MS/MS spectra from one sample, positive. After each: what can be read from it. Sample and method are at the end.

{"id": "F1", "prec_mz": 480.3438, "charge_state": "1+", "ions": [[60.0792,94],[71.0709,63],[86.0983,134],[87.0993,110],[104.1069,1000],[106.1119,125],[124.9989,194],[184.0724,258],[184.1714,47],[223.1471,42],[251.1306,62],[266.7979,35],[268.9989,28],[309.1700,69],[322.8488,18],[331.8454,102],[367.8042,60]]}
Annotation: A weak lead: LPC O-16:1, C24H50NO6P, [M+H]+. This scan alone may not settle the call. Estimated probability 0.69. tR 2.3 min.
Peak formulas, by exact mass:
  104.1069 = C5H14NO+
  124.9989 = C2H6O4P+
  184.0724 = C5H15NO4P+
  223.1471 = C17H19+

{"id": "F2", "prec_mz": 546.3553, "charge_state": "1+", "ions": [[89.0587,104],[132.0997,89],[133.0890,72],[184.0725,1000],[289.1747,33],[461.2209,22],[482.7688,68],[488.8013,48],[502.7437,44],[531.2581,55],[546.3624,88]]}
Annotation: Composition C28H53NO7P+; not identified further. This scan alone may not settle the call. Estimated probability 0.94. tR 2.3 min.
Peak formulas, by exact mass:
  184.0725 = C5H15NO4P+

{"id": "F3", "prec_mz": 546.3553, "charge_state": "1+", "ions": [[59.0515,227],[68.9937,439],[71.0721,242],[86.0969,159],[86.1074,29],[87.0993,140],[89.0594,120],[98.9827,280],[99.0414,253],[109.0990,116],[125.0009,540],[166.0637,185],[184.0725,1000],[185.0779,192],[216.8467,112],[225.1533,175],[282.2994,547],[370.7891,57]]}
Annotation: Composition C28H53NO7P+; not identified further. tR 2.3 min.

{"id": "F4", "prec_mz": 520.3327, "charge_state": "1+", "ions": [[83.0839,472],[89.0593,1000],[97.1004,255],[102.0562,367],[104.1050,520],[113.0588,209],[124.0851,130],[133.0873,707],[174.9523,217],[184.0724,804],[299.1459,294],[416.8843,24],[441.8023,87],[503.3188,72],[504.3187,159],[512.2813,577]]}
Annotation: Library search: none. No formula scored well. Small ions: 97.1004 C7H13+, 89.0593 C4H9O2+. Often a marker: 89.0593 (polyethylene glycol unit); isomers are possible. tR 2.3 min.

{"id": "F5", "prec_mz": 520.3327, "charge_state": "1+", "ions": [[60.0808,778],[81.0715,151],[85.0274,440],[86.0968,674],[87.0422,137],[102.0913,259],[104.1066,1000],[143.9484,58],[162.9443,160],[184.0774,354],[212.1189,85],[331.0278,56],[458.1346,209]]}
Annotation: Composition C22H50NO12+; not identified further. Likely class: Organooxygen compounds. This scan alone may not settle the call. Estimated probability 0.96. tR 2.3 min.
Peak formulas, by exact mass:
  85.0274 = C4H5O2+

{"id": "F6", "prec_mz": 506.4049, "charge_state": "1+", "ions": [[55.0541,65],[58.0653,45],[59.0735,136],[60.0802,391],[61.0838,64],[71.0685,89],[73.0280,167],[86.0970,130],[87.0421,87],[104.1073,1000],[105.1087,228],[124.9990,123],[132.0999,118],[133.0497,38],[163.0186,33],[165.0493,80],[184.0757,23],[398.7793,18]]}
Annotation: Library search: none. Tentative formulas, best first: C27H56NO7+ 0.52. Under C27H56NO7+: peaks explained: 73.0280 C3H5O2+, 55.0541 C4H7+. tR 2.3 min.

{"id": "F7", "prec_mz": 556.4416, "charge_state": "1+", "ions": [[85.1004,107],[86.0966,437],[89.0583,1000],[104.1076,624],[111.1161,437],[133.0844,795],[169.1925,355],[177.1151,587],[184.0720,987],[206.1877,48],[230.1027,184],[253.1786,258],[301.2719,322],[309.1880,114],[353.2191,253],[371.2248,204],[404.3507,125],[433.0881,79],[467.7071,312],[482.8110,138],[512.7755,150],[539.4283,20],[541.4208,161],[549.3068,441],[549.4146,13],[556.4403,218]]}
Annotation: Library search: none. No formula scored well. Small ions: 111.1161 C8H15+, 104.1076 C5H14NO+, 86.0966 C5H12N+, 85.1004 C6H13+. Often a marker: 104.1076 (choline); isomers are possible. tR 2.3 min.

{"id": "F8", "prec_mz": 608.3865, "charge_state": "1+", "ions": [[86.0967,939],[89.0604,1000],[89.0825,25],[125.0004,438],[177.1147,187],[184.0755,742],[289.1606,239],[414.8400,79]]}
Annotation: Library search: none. No formula scored well. Small ions: 89.0604 C4H9O2+, 86.0967 C5H12N+. Often a marker: 89.0604 (polyethylene glycol unit); isomers are possible. tR 2.3 min.

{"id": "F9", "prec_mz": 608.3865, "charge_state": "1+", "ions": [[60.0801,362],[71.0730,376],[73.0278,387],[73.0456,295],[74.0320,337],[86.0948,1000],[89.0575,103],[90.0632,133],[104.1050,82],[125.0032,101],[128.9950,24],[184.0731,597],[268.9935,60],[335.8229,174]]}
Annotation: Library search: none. No formula scored well. Small ions: 73.0278 C3H5O2+, 60.0801 C3H10N+. tR 2.3 min.

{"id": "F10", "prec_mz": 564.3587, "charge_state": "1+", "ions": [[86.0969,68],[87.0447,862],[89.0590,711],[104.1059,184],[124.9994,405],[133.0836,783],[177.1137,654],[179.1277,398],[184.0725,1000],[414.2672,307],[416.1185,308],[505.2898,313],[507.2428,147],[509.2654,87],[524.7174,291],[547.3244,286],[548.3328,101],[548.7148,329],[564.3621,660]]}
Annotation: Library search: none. No formula scored well. Small ions: 89.0590 C4H9O2+, 87.0447 C4H7O2+, 86.0969 C5H12N+. Often a marker: 89.0590 (polyethylene glycol unit); isomers are possible. tR 2.3 min.

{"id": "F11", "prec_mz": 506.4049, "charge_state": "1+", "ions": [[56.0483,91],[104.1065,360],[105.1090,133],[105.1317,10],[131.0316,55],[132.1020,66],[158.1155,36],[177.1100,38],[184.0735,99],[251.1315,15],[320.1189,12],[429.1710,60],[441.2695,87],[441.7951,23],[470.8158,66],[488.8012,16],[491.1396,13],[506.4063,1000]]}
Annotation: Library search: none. No formula scored well. Small ions: 132.1020 C6H14NO2+, 104.1065 C5H14NO+. Often a marker: 104.1065 (choline); isomers are possible. tR 2.3 min.

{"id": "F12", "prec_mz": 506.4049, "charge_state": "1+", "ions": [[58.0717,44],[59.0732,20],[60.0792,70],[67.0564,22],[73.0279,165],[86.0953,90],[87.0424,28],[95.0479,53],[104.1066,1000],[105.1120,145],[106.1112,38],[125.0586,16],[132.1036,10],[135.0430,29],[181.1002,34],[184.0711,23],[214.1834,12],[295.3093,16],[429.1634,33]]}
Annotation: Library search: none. No formula scored well. Small ions: 104.1066 C5H14NO+, 73.0279 C3H5O2+. Often a marker: 104.1066 (choline); isomers are possible. tR 2.3 min.

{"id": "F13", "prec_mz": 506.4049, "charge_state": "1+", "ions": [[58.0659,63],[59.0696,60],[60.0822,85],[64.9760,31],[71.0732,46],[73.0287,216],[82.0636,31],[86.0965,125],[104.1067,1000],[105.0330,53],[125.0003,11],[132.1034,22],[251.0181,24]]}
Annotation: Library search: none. Tentative formulas, best first: C27H56NO7+ 0.87. Under C27H56NO7+: fragment formulas: 105.0330 C7H5O+, 73.0287 C3H5O2+. tR 2.3 min.

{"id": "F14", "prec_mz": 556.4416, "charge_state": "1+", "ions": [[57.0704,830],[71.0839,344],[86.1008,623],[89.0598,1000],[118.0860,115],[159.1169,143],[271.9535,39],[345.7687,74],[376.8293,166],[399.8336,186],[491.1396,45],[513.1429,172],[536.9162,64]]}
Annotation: Tentatively Octaethylene glycol monododecyl ether, CCCCCCCCCCCCOCCOCCOCCOCCOCCOCCOCCOCCO or a related isomer (C28H58O9, [M+NH4]+). This scan alone may not settle the call. Estimated probability 0.69. tR 2.3 min.
Structure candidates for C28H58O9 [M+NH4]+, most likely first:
  0.69 Octaethylene glycol monododecyl ether, CCCCCCCCCCCCOCCOCCOCCOCCOCCOCCOCCOCCO
  0.04 CCCCCCOCCOCCOCCOCCOCCOCCOCCOCCOCCCCCC
  0.27 none of these
Peak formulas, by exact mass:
  57.0704 = C4H9+
  89.0598 = C4H9O2+
  159.1169 = C12H15+

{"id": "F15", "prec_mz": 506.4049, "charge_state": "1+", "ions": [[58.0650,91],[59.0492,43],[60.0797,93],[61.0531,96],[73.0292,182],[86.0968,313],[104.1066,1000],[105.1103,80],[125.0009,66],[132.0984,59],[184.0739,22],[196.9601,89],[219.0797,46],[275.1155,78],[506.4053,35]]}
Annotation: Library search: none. Tentative formulas, best first: C27H56NO7+ 0.59. Under C27H56NO7+: assigned ions: 73.0292 C3H5O2+, 59.0492 C3H7O+. tR 2.4 min.

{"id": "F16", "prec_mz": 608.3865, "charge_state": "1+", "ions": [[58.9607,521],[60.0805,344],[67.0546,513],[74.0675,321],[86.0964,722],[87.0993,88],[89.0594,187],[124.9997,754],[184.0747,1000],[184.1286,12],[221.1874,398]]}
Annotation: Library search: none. No formula scored well. Small ions: 89.0594 C4H9O2+, 86.0964 C5H12N+, 67.0546 C5H7+, 60.0805 C3H10N+. Often a marker: 89.0594 (polyethylene glycol unit); isomers are possible. tR 2.4 min.

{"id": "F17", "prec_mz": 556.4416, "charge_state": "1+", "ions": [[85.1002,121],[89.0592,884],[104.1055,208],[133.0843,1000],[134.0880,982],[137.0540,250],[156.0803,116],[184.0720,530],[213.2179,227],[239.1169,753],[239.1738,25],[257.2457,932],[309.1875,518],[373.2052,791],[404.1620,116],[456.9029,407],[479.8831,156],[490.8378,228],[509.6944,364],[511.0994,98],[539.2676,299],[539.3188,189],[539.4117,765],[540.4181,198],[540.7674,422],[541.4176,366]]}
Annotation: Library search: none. No formula scored well. Small ions: 156.0803 C11H10N+, 89.0592 C4H9O2+, 85.1002 C6H13+. Often a marker: 89.0592 (polyethylene glycol unit); isomers are possible. tR 2.4 min.

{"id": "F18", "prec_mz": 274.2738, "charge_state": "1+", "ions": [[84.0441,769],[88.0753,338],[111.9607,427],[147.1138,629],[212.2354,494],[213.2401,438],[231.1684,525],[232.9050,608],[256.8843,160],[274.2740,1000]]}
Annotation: Tentative composition C16H36NO2+. tR 2.4 min.

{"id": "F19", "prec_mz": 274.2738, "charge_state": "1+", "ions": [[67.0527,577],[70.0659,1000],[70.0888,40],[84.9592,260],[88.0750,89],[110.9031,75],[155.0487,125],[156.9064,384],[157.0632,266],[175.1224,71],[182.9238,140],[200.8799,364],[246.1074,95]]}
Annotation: Tentative composition C16H36NO2+. Much of the strong signal is not assigned to this ion. tR 2.4 min.

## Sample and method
Organism or sample type: Tunicata
Instrument: 6545 Q-TOF LC/MS
Preparation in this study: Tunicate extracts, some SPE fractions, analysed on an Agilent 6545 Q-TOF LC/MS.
Material: tunicate
Method: Agilent 6545 Q-TOF LC/MS
Title: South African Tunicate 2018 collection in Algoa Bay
